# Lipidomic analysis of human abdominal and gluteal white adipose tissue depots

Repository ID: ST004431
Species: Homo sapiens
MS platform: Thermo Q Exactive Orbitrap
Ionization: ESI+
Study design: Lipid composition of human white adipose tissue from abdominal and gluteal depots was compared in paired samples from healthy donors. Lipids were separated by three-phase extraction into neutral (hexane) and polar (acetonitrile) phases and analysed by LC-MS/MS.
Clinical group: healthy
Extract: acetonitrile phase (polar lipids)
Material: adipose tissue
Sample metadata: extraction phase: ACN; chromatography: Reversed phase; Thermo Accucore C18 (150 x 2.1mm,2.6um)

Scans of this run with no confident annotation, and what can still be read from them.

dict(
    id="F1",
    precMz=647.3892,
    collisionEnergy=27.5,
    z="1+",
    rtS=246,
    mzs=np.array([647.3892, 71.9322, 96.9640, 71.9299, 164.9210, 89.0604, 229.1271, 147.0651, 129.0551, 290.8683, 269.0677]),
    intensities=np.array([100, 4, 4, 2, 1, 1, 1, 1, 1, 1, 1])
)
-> Small ions: 129.0551 C6H9O3+, 89.0604 C4H9O2+. Commonly read as 89.0604 (polyethylene glycol unit), though other structures fit. Formula: undetermined. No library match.

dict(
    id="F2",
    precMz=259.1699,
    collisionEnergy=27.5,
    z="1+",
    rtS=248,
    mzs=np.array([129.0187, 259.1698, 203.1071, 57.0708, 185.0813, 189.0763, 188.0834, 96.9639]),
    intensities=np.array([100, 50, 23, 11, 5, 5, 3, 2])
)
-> Losses from the precursor: C4H8 to 203.1071. Formula: undetermined. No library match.

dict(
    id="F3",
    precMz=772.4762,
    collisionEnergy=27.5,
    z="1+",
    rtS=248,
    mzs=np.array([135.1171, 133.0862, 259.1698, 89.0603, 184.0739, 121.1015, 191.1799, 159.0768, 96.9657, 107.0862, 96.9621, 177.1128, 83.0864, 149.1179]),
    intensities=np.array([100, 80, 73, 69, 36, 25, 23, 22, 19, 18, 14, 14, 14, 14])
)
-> Small ions: 159.0768 C6H11N2O3+, 149.1179 C7H17O3+, 135.1171 C10H15+, 133.0862 C6H13O3+, 121.1015 C9H13+, 107.0862 C8H11+, 89.0603 C4H9O2+, 83.0864 C6H11+. Commonly read as 133.0862 (polyethylene glycol unit), 89.0603 (polyethylene glycol unit), though other structures fit. Formula: undetermined. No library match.

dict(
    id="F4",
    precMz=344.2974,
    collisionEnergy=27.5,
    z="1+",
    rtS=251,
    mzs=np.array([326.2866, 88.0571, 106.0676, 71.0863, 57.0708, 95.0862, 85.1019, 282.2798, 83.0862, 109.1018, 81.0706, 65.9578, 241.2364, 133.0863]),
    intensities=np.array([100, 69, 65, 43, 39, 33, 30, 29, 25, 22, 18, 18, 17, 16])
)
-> Losses from the precursor: H2O to 326.2866. Small ions: 133.0863 C6H13O3+, 109.1018 C8H13+, 95.0862 C7H11+, 85.1019 C6H13+, 83.0862 C6H11+, 81.0706 C6H9+, 71.0863 C5H11+. Commonly read as 133.0863 (polyethylene glycol unit), though other structures fit. Formula: undetermined. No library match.

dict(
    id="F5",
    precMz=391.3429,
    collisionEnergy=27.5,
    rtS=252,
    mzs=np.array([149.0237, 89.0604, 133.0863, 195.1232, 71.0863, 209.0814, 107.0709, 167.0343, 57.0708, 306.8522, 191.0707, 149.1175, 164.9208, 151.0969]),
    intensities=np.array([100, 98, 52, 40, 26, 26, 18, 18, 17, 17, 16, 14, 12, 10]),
    annotation=["", "", "", "C8H19O5+ loss of C14H28", "C5H11+", "", "C4H11O3+", "", "C4H9+", "", "", "C7H17O3+", "", "C6H15O4+"]
)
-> Ion formula C22H47O5+; adduct and structure open. Estimated probability 0.98.

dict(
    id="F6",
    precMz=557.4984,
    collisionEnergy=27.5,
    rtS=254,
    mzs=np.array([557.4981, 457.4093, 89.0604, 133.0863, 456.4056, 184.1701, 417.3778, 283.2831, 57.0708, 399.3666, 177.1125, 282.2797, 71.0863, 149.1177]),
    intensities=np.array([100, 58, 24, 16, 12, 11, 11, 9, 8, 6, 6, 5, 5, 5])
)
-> Best ion formula, uncertain: C33H66NO5+. The selected precursor is its M+1 isotope peak.

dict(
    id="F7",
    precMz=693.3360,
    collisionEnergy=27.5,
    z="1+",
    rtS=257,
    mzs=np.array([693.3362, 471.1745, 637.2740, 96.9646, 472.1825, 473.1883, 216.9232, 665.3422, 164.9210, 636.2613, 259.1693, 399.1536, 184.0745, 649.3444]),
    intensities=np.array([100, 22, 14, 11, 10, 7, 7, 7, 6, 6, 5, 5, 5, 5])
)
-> Losses from the precursor: CO to 665.3422, C4H8 to 637.2740. Formula: undetermined. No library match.

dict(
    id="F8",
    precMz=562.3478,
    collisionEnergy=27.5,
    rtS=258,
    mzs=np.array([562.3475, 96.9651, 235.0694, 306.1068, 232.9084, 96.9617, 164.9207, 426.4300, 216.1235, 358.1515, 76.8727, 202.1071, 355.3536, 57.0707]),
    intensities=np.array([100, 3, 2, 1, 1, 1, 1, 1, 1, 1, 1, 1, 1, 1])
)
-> Small ions: 57.0707 C4H9+. Formula: undetermined. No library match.

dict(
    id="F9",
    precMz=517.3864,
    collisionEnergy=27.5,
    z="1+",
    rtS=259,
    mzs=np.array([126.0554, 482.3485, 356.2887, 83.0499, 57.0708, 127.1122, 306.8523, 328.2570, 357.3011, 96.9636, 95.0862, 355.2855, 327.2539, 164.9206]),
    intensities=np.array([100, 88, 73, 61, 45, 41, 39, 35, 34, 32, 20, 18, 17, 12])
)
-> Best ion formula, uncertain: C30H54NaO5+. The call may need more than this one scan.

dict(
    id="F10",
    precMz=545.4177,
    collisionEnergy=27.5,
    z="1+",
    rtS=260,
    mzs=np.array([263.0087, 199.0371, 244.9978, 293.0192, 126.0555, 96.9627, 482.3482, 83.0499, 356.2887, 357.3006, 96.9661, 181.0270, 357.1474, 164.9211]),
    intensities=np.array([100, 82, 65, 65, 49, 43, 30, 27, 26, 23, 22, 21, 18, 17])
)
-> Small ions: 126.0555 C6H8NO2+, 83.0499 C5H7O+. Formula: undetermined. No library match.

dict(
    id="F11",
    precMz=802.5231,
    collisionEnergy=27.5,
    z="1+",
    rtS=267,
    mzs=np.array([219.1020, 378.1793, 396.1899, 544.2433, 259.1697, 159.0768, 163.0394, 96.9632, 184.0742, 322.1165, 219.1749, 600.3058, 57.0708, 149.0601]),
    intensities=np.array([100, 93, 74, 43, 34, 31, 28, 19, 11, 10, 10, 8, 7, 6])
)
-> Small ions: 159.0768 C6H11N2O3+. Formula: undetermined. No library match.

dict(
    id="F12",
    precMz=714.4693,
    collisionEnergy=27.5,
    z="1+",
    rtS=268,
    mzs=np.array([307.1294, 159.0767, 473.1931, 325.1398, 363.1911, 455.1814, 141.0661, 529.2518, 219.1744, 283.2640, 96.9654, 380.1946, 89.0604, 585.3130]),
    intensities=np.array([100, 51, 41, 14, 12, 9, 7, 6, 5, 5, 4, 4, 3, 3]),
    annotation=["C15H19N2O5+", "C6H11N2O3+", "C24H29N2O8+", "C15H21N2O6+", "", "", "C6H9N2O2+", "", "C15H23O+ from *Cc1cc(C(C)(C)C)c(O)c(C(C)(C)C)c1", "C18H35O2+", "", "", "", ""]
)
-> [M+NH4]+ of C40H60N2O8, probably Antioxidant 697, CC(C)(C)c1cc(CCC(=O)OCCNC(=O)C(=O)NCCOC(=O)CCc2cc(C(C)(C)C)c(O)c(C(C)(C)C)c2)cc(C(C)(C)C)c1O. Estimated probability 0.83.
Possible structures for C40H60N2O8 [M+NH4]+ (probability): 0.83 Antioxidant 697, CC(C)(C)c1cc(CCC(=O)OCCNC(=O)C(=O)NCCOC(=O)CCc2cc(C(C)(C)C)c(O)c(C(C)(C)C)c2)cc(C(C)(C)C)c1O; 0.17 none of these

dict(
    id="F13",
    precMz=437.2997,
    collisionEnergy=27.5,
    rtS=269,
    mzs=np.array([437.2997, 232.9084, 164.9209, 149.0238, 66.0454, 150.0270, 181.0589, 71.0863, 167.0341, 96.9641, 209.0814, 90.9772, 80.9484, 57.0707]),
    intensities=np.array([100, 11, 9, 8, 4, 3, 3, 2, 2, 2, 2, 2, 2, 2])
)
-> Small ions: 71.0863 C5H11+. Formula: undetermined. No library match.

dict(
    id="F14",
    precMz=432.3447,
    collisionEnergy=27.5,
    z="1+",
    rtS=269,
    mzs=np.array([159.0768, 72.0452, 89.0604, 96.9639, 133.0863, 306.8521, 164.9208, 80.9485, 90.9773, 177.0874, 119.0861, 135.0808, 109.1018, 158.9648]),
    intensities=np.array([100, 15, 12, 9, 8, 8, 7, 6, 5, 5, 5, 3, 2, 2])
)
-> Best ion formula, uncertain: C25H47NNaO3+. This ion alone may not settle the call.

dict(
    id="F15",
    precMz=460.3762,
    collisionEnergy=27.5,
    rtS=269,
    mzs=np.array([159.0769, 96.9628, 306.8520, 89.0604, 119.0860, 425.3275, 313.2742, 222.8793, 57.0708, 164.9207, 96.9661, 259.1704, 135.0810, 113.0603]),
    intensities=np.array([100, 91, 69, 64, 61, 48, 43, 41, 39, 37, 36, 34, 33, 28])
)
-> Small ions: 159.0769 C6H11N2O3+, 135.0810 C9H11O+, 119.0860 C9H11+, 113.0603 C6H9O2+, 89.0604 C4H9O2+. Commonly read as 89.0604 (polyethylene glycol unit), though other structures fit. Formula: undetermined. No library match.

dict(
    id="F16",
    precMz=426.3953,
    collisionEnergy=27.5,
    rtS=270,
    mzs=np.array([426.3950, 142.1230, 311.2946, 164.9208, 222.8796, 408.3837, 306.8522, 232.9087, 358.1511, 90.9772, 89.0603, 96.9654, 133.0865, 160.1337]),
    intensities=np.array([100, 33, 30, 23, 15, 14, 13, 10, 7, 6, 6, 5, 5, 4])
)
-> Best ion formula, uncertain: C26H52NO3+.

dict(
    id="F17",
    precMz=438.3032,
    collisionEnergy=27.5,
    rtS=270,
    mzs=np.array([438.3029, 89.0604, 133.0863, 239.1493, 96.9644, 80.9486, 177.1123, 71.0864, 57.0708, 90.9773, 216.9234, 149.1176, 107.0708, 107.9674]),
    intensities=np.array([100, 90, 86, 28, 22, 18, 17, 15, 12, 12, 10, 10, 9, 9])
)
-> Small ions: 149.1176 C7H17O3+, 133.0863 C6H13O3+, 107.0708 C4H11O3+, 89.0604 C4H9O2+, 71.0864 C5H11+. Commonly read as 133.0863 (polyethylene glycol unit), 89.0604 (polyethylene glycol unit), though other structures fit. Formula: undetermined. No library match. The spectrum may be mixed.

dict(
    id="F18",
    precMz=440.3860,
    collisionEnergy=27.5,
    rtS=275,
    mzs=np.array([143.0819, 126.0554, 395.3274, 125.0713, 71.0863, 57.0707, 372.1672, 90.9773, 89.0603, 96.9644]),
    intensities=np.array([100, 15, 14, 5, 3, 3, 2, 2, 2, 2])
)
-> Small ions: 143.0819 C6H11N2O2+, 126.0554 C6H8NO2+. Ranked ion formulas (unconfirmed): C25H50N3O3+, score 0.41. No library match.

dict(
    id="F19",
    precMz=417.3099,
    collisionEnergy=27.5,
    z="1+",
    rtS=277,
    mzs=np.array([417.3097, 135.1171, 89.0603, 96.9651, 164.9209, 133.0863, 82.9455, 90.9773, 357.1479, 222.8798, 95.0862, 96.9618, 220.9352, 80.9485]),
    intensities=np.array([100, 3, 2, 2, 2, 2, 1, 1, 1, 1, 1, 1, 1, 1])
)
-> Small ions: 135.1171 C10H15+, 133.0863 C6H13O3+, 95.0862 C7H11+, 89.0603 C4H9O2+. Commonly read as 133.0863 (polyethylene glycol unit), 89.0603 (polyethylene glycol unit), though other structures fit. Formula: undetermined. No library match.

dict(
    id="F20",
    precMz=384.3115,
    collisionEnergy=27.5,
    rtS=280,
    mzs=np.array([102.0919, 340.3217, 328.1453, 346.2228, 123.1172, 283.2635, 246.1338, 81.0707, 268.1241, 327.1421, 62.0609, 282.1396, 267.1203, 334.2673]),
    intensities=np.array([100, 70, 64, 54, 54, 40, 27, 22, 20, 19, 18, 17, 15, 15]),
    annotation=["C5H12NO+", "C21H42NO2+ loss of CO2", "", "", "C9H15+", "C18H35O2+ loss of C4H7NO2", "", "C6H9+", "", "", "C2H8NO+", "", "", ""]
)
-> Best ion formula, uncertain: C22H42NO4+. Estimated probability 0.79. The spectrum may be mixed.

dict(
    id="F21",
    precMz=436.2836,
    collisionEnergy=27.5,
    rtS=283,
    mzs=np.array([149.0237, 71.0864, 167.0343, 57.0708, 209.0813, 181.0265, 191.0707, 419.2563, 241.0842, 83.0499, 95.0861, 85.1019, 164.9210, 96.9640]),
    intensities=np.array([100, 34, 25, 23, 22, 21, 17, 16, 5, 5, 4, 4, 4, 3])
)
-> Ranked ion formulas (unconfirmed): C21H43NO6P+, score 0.82. If C21H43NO6P+: main product ions: 419.2563 C21H40O6P+, 241.0842 C8H18O6P+, 191.0707 C11H11O3+, 181.0265 C5H10O5P+, 149.0237 C8H5O3+, 95.0861 C7H11+, 83.0499 C5H7O+, 71.0864 C5H11+, 57.0708 C4H9+. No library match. The spectrum may be mixed.

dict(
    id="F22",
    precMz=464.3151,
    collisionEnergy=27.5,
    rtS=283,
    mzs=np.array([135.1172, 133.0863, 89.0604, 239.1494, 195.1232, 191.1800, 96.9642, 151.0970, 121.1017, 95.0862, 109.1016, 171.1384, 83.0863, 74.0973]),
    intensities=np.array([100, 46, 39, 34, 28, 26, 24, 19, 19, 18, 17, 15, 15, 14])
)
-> Ranked ion formulas (unconfirmed): C23H47NO6P+, score 0.75. Top candidate: [M+H]+ of C23H46NO6P. If C23H47NO6P+: assigned ions: 191.1800 C14H23+, 171.1384 C10H19O2+, 135.1172 C10H15+, 121.1017 C9H13+, 109.1016 C8H13+, 95.0862 C7H11+, 83.0863 C6H11+, 74.0973 C4H12N+. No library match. The spectrum may be mixed.

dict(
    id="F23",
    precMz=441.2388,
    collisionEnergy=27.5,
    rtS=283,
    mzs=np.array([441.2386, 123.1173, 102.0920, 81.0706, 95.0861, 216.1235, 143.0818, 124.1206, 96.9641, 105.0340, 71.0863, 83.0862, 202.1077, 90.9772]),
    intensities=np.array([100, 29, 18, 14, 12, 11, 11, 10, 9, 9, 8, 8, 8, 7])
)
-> Ranked ion formulas (unconfirmed): C25H33N2O5+, score 0.55. Top candidate: [M+H]+ of C25H32N2O5. If C25H33N2O5+: fragments: 216.1235 C10H18NO4+, 202.1077 C9H16NO4+, 143.0818 C6H11N2O2+, 123.1173 C9H15+, 105.0340 C7H5O+, 102.0920 C5H12NO+, 95.0861 C7H11+, 83.0862 C6H11+, 81.0706 C6H9+, 71.0863 C5H11+. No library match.

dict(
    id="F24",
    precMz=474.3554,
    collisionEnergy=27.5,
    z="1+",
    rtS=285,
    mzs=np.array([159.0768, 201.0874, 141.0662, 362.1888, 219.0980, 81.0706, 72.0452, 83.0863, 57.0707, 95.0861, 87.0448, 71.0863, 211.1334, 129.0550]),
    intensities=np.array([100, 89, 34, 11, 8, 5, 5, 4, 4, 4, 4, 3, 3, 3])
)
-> Small ions: 159.0768 C6H11N2O3+, 141.0662 C6H9N2O2+, 81.0706 C6H9+. Ranked ion formulas (unconfirmed): C24H48N3O6+, score 0.13. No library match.

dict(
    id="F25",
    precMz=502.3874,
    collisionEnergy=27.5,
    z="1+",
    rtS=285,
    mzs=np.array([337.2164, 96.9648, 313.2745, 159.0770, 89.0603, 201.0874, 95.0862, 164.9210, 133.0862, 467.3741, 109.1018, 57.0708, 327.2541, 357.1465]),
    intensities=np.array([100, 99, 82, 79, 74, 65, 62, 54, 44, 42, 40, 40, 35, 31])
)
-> Small ions: 159.0770 C6H11N2O3+, 133.0862 C6H13O3+, 109.1018 C8H13+, 95.0862 C7H11+, 89.0603 C4H9O2+. Commonly read as 133.0862 (polyethylene glycol unit), 89.0603 (polyethylene glycol unit), though other structures fit. Formula: undetermined. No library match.

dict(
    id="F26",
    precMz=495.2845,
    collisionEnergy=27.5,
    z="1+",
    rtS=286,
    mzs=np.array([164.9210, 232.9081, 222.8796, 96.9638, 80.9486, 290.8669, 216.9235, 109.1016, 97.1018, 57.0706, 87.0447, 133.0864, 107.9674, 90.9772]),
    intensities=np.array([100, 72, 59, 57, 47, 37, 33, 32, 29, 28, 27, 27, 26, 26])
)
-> Small ions: 133.0864 C6H13O3+, 109.1016 C8H13+, 97.1018 C7H13+, 87.0447 C4H7O2+, 57.0706 C4H9+. Commonly read as 133.0864 (polyethylene glycol unit), though other structures fit. Formula: undetermined. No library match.

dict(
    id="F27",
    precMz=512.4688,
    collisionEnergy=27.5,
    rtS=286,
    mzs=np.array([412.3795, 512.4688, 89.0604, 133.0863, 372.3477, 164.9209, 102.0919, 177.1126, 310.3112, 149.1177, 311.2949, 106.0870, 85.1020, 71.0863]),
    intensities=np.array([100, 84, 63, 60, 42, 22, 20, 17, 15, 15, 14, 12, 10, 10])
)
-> Small ions: 149.1177 C7H17O3+, 133.0863 C6H13O3+, 106.0870 C4H12NO2+, 102.0919 C5H12NO+, 89.0604 C4H9O2+, 85.1020 C6H13+, 71.0863 C5H11+. Commonly read as 133.0863 (polyethylene glycol unit), 89.0604 (polyethylene glycol unit), though other structures fit. Formula: undetermined. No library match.

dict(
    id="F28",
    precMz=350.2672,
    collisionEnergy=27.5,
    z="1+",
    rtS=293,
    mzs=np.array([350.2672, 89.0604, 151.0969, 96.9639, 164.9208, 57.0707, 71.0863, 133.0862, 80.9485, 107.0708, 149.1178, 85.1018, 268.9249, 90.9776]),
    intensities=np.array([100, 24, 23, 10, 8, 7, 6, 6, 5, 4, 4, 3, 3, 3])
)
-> Small ions: 149.1178 C7H17O3+, 133.0862 C6H13O3+, 107.0708 C4H11O3+, 89.0604 C4H9O2+, 85.1018 C6H13+, 71.0863 C5H11+, 57.0707 C4H9+. Commonly read as 133.0862 (polyethylene glycol unit), 89.0604 (polyethylene glycol unit), though other structures fit. Formula: undetermined. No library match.

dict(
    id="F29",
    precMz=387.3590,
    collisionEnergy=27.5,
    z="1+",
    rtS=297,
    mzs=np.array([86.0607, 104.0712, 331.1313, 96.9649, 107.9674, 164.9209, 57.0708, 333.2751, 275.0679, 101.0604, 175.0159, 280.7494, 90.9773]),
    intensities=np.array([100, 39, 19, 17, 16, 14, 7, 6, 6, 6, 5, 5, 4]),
    annotation=["C4H8NO+", "C4H10NO2+", "", "", "", "", "C4H9+", "", "", "C5H9O2+", "", "", ""]
)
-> Tentatively N-Stearoyl GABA, CCCCCCCCCCCCCCCCCC(=O)NCCCC(=O)O or a related isomer (C22H43NO3, [M+NH4]+). Estimated probability 0.65.
Possible structures for C22H43NO3 [M+NH4]+ (probability): 0.65 N-Stearoyl GABA, CCCCCCCCCCCCCCCCCC(=O)NCCCC(=O)O; 0.35 none of these
